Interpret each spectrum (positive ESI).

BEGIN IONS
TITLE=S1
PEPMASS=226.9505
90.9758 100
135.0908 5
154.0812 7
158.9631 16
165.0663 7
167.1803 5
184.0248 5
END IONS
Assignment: Reads as salt cluster ion (C3HO4F3Na3+). A better scan would help confirm this. (p = 0.95). RT 591 s.

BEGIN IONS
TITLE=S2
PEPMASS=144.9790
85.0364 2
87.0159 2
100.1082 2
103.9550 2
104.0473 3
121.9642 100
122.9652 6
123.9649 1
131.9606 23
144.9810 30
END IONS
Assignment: Likely inorganic or metal-containing ion. (p = 0.80). RT 591 s.

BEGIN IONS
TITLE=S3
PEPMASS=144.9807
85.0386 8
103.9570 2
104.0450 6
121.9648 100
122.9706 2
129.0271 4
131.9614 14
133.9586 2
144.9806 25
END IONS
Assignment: Likely inorganic or metal-containing ion. (p = 0.80). RT 592 s.

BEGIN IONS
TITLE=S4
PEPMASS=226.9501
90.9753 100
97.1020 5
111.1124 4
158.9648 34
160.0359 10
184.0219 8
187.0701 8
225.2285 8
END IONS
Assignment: Reads as salt cluster ion (C3HO4F3Na3+). A better scan would help confirm this. (p = 0.95). RT 593 s.

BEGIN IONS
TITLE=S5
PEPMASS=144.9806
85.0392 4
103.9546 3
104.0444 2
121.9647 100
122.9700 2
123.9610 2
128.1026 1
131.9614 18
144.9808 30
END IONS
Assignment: Likely inorganic or metal-containing ion. (p = 0.80). RT 593 s.

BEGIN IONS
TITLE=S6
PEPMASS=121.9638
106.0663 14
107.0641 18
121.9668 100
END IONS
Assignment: Likely inorganic or metal-containing ion. A better scan would help confirm this. (p = 0.75). RT 593 s.

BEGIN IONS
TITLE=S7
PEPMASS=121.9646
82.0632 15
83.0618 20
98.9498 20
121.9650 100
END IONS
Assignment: Likely inorganic or metal-containing ion. A better scan would help confirm this. (p = 0.75). RT 594 s.

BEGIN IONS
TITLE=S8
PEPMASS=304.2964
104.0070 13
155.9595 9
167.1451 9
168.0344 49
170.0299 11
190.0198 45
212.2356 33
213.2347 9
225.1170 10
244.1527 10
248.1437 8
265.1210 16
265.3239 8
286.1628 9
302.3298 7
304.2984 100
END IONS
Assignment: Best ion formula, uncertain: C21H38N+. A better scan would help confirm this. RT 608 s.

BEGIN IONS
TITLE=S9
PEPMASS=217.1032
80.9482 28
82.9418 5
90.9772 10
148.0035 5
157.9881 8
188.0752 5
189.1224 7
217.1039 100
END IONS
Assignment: Likely inorganic or metal-containing ion. (p = 0.80). RT 610 s.

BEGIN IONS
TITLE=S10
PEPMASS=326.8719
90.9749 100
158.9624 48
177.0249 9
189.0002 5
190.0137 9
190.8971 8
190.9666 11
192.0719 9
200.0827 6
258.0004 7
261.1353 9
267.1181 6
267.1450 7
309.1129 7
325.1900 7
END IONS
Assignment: Reads as salt cluster ion (C2H4O4Cl2F3Na3K+). A better scan would help confirm this. (p = 0.91). RT 610 s.

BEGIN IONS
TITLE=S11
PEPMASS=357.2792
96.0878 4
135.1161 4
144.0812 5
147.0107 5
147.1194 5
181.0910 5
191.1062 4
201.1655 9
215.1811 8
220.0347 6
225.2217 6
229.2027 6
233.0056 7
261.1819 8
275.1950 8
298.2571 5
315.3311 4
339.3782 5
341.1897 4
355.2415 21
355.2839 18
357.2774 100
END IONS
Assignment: Composition C24H37O2+; not identified further. A better scan would help confirm this. RT 615 s.

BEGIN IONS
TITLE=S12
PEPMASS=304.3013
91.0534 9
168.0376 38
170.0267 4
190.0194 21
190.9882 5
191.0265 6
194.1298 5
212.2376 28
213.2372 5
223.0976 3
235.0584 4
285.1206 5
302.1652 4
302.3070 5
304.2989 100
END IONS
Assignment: Best ion formula, uncertain: C21H38N+. A better scan would help confirm this. RT 618 s.

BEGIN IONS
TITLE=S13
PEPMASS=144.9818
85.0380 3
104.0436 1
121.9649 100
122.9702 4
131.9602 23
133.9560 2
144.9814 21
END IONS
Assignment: Best ion formula, uncertain: C2H7ClO3P+. A better scan would help confirm this. Much of the strong signal is not assigned to this ion. RT 620 s.

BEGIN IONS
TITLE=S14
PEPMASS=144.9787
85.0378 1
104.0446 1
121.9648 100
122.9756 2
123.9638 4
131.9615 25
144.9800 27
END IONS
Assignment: Likely inorganic or metal-containing ion. A better scan would help confirm this. (p = 0.76). RT 623 s.

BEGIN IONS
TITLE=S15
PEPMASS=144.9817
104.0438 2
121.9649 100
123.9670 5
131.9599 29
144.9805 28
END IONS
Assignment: Likely inorganic or metal-containing ion. (p = 0.80). RT 624 s.

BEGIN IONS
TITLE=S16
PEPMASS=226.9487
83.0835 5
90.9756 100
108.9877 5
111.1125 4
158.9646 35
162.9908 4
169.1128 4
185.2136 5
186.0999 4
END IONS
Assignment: Reads as salt cluster ion (C3H3O6Na4+). A better scan would help confirm this. (p = 0.95). RT 624 s.

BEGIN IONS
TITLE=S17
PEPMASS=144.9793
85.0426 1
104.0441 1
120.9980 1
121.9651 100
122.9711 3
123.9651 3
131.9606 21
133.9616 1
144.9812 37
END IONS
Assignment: Best ion formula, uncertain: C2H7ClO3P+. A better scan would help confirm this. Much of the strong signal is not assigned to this ion. RT 625 s.

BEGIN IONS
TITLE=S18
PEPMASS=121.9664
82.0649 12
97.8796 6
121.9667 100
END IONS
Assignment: Likely inorganic or metal-containing ion. A better scan would help confirm this. (p = 0.77). RT 626 s.

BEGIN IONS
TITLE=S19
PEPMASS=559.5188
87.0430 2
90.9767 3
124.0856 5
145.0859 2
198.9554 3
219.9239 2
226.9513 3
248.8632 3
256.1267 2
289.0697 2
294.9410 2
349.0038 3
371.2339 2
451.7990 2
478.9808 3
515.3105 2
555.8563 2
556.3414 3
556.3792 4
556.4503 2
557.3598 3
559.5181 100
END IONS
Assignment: Best ion formula, uncertain: C34H68N2NaO2+. Another ion of the same compound would help confirm this. RT 627 s.

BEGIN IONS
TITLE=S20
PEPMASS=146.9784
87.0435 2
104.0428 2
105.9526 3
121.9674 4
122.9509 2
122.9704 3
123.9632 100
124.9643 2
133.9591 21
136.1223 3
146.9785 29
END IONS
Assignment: Likely inorganic or metal-containing ion. (p = 0.80). RT 627 s.

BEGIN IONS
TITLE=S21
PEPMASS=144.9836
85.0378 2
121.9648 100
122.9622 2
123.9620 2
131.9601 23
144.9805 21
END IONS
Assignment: Best ion formula, uncertain: C5H2N2NaS+. A better scan would help confirm this. Much of the strong signal is not assigned to this ion. RT 627 s.

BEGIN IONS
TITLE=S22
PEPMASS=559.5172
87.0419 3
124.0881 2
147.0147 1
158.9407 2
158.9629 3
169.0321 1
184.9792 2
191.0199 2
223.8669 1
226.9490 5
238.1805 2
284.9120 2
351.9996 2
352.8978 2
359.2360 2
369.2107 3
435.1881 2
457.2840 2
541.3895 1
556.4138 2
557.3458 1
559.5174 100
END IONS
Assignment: Best ion formula, uncertain: C34H68N2NaO2+. Another ion of the same compound would help confirm this. RT 628 s.

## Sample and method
Organism or sample type: Homo sapiens
Mass spectrometer: maXis
Study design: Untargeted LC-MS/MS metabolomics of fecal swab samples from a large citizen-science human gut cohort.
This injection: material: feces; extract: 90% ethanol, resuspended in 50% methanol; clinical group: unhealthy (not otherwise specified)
Dataset: AmericanGut3K dataset
Repository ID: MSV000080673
